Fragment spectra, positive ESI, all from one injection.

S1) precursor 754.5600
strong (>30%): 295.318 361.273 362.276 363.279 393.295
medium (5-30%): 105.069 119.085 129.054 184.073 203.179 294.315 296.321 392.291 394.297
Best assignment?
Low-mass fragments fit 129.054 C6H9O3+, 119.085 C9H11+, 105.069 C8H9+. Retention 1306 s.

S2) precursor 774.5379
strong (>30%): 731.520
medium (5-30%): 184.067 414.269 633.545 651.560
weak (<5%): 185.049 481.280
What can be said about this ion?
Likely the lipid LPE 38:5 (C43H78NO7P, [M+Na]+). This scan alone may not settle the call. (p = 0.72). Retention 1306 s.
Fragment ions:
  731.520: C41H75NNaO6P+•

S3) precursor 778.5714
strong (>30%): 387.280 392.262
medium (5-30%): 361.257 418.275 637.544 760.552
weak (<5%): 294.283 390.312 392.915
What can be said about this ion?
The ion is C45H81NO7P+. Class: Glycerophospholipids. This scan alone may not settle the call. (p = 0.94). Retention 1309 s.
Fragment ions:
  418.275: C28H36NO2+

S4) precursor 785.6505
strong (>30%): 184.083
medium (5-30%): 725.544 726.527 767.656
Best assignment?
C45H90N2O6P+; most likely C45H89N2O6P as [M+H]+. No structure assigned. This scan alone may not settle the call. (p = 0.82). Retention 1312 s.
Fragment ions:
  184.083: C8H12N2O3+•

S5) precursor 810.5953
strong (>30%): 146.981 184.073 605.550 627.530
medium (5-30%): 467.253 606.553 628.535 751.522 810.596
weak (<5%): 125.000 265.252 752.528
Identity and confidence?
The ion is C44H86NNaO8P+. This scan alone may not settle the call. (p = 0.92). Retention 1313 s.
Fragment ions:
  146.981: C2H5NaO4P+
  467.253: C23H41NaO6P+
  605.550: C39H73O4+
  627.530: C39H72NaO4+ (C5H14NO4P lost)
  751.522: C41H77NaO8P+ (C3H9N lost)
  810.596: C44H86NNaO8P+ precursor

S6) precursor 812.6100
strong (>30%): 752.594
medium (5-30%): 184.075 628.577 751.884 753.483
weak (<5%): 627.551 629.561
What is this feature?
Best ion formula, uncertain: C44H88NNaO8P+. (p = 0.71). Retention 1313 s.
Fragment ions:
  184.075: C12H10NO+

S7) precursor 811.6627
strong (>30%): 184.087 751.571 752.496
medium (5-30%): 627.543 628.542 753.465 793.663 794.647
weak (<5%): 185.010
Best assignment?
Best ion formula, uncertain: C47H92N2O6P+. This scan alone may not settle the call. Retention 1321 s.

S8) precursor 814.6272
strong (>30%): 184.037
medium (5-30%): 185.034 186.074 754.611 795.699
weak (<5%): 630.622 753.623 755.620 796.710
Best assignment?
A weak lead: PC 38:2, C46H88NO8P, [M+H]+. This scan alone may not settle the call. (p = 0.69). Retention 1322 s.
Fragment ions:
  184.037: C4H11NO5P+
  754.611: C44H85NO6P+ (C2H4O2 lost)

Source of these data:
Species: Homo sapiens
Mass spectrometer: LTQ Velos ETD
Preparation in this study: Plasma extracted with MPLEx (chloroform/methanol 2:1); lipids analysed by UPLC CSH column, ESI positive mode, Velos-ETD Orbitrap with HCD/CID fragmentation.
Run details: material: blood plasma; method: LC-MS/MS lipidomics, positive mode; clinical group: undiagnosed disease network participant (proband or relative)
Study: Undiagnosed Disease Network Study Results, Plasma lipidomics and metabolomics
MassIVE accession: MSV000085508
